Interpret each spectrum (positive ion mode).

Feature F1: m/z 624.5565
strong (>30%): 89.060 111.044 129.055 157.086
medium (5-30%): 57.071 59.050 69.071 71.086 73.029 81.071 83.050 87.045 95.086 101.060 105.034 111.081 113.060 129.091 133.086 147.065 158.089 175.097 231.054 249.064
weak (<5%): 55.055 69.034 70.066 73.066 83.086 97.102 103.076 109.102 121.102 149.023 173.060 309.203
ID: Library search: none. No formula scored well. Low-mass fragments fit 133.086 C6H13O3+, 129.091 C7H13O2+, 129.055 C6H9O3+, 113.060 C6H9O2+, 111.081 C7H11O+, 111.044 C6H7O2+, 101.060 C5H9O2+, 95.086 C7H11+, 89.060 C4H9O2+, 87.045 C4H7O2+, 83.050 C5H7O+, 81.071 C6H9+, 73.029 C3H5O2+, 71.086 C5H11+, 69.071 C5H9+, 59.050 C3H7O+. Elutes at 22.7 min.

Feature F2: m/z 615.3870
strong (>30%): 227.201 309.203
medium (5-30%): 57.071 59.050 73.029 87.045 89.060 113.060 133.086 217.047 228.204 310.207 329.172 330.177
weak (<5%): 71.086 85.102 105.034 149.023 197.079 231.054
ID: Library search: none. No formula scored well. Low-mass fragments fit 113.060 C6H9O2+, 89.060 C4H9O2+, 87.045 C4H7O2+, 73.029 C3H5O2+, 57.071 C4H9+. Elutes at 22.7 min.

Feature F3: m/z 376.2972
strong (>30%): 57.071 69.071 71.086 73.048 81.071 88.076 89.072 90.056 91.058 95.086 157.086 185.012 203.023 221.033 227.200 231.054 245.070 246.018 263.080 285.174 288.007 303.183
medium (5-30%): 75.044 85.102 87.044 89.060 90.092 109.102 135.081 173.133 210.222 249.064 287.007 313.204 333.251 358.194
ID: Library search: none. No formula scored well. Low-mass fragments fit 173.133 C13H17+, 157.086 C8H13O3+, 135.081 C9H11O+, 109.102 C8H13+, 95.086 C7H11+, 90.092 C4H12NO+, 90.056 C3H8NO2+, 89.072 C3H9N2O+, 89.060 C4H9O2+, 88.076 C4H10NO+, 87.044 C4H7O2+, 85.102 C6H13+, 81.071 C6H9+, 75.044 C3H7O2+, 71.086 C5H11+, 69.071 C5H9+. Elutes at 22.7 min.

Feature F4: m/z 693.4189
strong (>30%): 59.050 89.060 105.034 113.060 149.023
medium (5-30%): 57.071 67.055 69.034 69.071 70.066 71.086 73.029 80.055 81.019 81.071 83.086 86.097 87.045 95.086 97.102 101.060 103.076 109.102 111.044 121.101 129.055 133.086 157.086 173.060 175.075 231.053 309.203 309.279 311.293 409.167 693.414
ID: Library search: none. No formula scored well. Low-mass fragments fit 133.086 C6H13O3+, 129.055 C6H9O3+, 121.101 C9H13+, 113.060 C6H9O2+, 111.044 C6H7O2+, 109.102 C8H13+, 103.076 C5H11O2+, 101.060 C5H9O2+, 97.102 C7H13+, 95.086 C7H11+, 89.060 C4H9O2+, 87.045 C4H7O2+, 86.097 C5H12N+, 83.086 C6H11+, 81.071 C6H9+, 73.029 C3H5O2+, 71.086 C5H11+, 70.066 C4H8N+, 69.071 C5H9+, 69.034 C4H5O+, 67.055 C5H7+, 59.050 C3H7O+. Elutes at 22.7 min.

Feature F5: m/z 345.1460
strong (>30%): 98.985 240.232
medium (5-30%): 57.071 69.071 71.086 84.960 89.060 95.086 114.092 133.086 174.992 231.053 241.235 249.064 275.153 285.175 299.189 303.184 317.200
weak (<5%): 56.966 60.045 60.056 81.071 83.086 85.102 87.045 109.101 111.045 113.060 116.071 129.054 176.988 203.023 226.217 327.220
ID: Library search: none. No formula scored well. Low-mass fragments fit 133.086 C6H13O3+, 114.092 C6H12NO+, 95.086 C7H11+, 89.060 C4H9O2+, 71.086 C5H11+, 69.071 C5H9+. Elutes at 22.7 min.

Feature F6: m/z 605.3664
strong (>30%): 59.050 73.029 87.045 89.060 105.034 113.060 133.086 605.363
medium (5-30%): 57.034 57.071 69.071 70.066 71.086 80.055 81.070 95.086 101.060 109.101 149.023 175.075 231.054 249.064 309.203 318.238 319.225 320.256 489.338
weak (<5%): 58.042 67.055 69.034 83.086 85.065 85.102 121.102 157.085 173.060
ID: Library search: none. No formula scored well. Low-mass fragments fit 113.060 C6H9O2+, 109.101 C8H13+, 101.060 C5H9O2+, 95.086 C7H11+, 89.060 C4H9O2+, 87.045 C4H7O2+, 81.070 C6H9+, 73.029 C3H5O2+, 71.086 C5H11+, 70.066 C4H8N+, 69.071 C5H9+, 59.050 C3H7O+. Elutes at 22.7 min.

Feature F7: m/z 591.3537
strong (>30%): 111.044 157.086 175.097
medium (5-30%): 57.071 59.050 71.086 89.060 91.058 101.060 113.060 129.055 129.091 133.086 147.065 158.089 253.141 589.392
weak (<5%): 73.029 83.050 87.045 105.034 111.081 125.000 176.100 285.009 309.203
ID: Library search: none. No formula scored well. Low-mass fragments fit 129.091 C7H13O2+, 129.055 C6H9O3+, 113.060 C6H9O2+, 111.044 C6H7O2+, 101.060 C5H9O2+, 89.060 C4H9O2+, 71.086 C5H11+, 59.050 C3H7O+, 57.071 C4H9+. Elutes at 22.7 min.

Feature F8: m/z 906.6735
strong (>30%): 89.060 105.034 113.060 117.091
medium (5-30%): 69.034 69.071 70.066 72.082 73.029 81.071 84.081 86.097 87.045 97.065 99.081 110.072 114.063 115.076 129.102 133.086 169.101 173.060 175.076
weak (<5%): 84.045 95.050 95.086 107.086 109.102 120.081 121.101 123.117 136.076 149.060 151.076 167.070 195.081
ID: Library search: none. No formula scored well. Low-mass fragments fit 133.086 C6H13O3+, 129.102 C6H13N2O+, 117.091 C6H13O2+, 115.076 C6H11O2+, 113.060 C6H9O2+, 110.072 C5H8N3+, 99.081 C6H11O+, 97.065 C6H9O+, 89.060 C4H9O2+, 87.045 C4H7O2+, 86.097 C5H12N+, 84.081 C5H10N+, 81.071 C6H9+, 73.029 C3H5O2+, 72.082 C4H10N+, 70.066 C4H8N+, 69.071 C5H9+, 69.034 C4H5O+. Elutes at 22.6 min.

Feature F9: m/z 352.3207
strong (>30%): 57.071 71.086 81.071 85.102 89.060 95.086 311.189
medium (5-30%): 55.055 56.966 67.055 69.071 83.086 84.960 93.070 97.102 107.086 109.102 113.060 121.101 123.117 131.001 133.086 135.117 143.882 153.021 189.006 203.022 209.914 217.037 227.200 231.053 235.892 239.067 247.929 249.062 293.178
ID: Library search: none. No formula scored well. Low-mass fragments fit 135.117 C10H15+, 123.117 C9H15+, 121.101 C9H13+, 113.060 C6H9O2+, 109.102 C8H13+, 107.086 C8H11+, 97.102 C7H13+, 95.086 C7H11+, 93.070 C7H9+, 89.060 C4H9O2+, 85.102 C6H13+, 83.086 C6H11+, 81.071 C6H9+, 71.086 C5H11+, 69.071 C5H9+, 67.055 C5H7+, 57.071 C4H9+, 55.055 C4H7+. Elutes at 22.7 min.

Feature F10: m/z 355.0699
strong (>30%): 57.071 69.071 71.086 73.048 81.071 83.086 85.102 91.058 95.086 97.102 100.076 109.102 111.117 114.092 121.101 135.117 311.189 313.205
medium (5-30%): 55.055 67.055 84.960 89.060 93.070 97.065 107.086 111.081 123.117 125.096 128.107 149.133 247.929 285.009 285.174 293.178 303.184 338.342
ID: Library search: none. No formula scored well. Low-mass fragments fit 149.133 C11H17+, 135.117 C10H15+, 128.107 C7H14NO+, 125.096 C8H13O+, 123.117 C9H15+, 121.101 C9H13+, 114.092 C6H12NO+, 111.117 C8H15+, 111.081 C7H11O+, 109.102 C8H13+, 107.086 C8H11+, 100.076 C5H10NO+, 97.102 C7H13+, 97.065 C6H9O+, 95.086 C7H11+, 93.070 C7H9+, 89.060 C4H9O2+, 85.102 C6H13+, 83.086 C6H11+, 81.071 C6H9+, 71.086 C5H11+, 69.071 C5H9+, 67.055 C5H7+. Elutes at 22.7 min.

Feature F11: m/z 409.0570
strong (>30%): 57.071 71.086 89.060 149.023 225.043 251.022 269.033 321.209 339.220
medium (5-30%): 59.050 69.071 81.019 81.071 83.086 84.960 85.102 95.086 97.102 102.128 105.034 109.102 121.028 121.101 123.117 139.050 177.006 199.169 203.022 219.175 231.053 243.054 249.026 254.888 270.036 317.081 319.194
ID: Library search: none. No formula scored well. Low-mass fragments fit 139.050 C6H7N2O2+, 123.117 C9H15+, 121.101 C9H13+, 109.102 C8H13+, 102.128 C6H16N+, 97.102 C7H13+, 95.086 C7H11+, 89.060 C4H9O2+, 85.102 C6H13+, 83.086 C6H11+, 81.071 C6H9+, 71.086 C5H11+, 69.071 C5H9+, 59.050 C3H7O+, 57.071 C4H9+. Elutes at 22.7 min.

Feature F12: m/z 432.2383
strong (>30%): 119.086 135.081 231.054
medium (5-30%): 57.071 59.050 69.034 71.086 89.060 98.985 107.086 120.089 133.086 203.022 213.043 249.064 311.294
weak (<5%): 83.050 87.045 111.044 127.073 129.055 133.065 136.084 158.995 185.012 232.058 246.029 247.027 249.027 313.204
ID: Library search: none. No formula scored well. Low-mass fragments fit 133.086 C6H13O3+, 119.086 C9H11+, 107.086 C8H11+, 89.060 C4H9O2+, 71.086 C5H11+, 69.034 C4H5O+, 59.050 C3H7O+. Elutes at 22.7 min.

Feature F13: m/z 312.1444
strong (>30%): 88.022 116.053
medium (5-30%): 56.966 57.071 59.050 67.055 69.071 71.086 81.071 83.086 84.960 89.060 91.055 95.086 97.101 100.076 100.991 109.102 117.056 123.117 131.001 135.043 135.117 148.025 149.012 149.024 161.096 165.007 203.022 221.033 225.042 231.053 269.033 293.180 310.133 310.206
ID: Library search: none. No formula scored well. Low-mass fragments fit 135.117 C10H15+, 109.102 C8H13+, 100.076 C5H10NO+, 97.101 C7H13+, 95.086 C7H11+, 91.055 C7H7+, 89.060 C4H9O2+, 83.086 C6H11+, 81.071 C6H9+, 71.086 C5H11+, 69.071 C5H9+, 67.055 C5H7+, 59.050 C3H7O+, 57.071 C4H9+. Elutes at 22.7 min.

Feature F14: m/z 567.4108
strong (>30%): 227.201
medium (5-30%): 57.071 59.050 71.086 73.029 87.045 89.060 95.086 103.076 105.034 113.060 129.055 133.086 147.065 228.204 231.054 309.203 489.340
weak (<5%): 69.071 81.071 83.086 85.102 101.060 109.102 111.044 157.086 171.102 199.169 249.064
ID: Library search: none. No formula scored well. Low-mass fragments fit 133.086 C6H13O3+, 129.055 C6H9O3+, 113.060 C6H9O2+, 103.076 C5H11O2+, 95.086 C7H11+, 89.060 C4H9O2+, 87.045 C4H7O2+, 73.029 C3H5O2+, 71.086 C5H11+, 59.050 C3H7O+. Elutes at 22.7 min.

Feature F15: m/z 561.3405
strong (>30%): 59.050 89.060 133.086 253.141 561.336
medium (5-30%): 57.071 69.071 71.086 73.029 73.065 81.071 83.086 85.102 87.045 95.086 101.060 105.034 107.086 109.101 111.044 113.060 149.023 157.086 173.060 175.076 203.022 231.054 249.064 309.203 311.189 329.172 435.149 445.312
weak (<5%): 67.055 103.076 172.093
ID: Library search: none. No formula scored well. Low-mass fragments fit 133.086 C6H13O3+, 113.060 C6H9O2+, 111.044 C6H7O2+, 109.101 C8H13+, 107.086 C8H11+, 101.060 C5H9O2+, 95.086 C7H11+, 89.060 C4H9O2+, 87.045 C4H7O2+, 85.102 C6H13+, 83.086 C6H11+, 81.071 C6H9+, 73.065 C4H9O+, 73.029 C3H5O2+, 71.086 C5H11+, 69.071 C5H9+, 59.050 C3H7O+. Elutes at 22.7 min.

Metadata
Organism: Theonella swinhoei
Mass spectrometer: Q Exactive
Preparation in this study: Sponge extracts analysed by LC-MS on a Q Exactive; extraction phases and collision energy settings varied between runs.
Project: Theonella swinhoei (white chemotype)
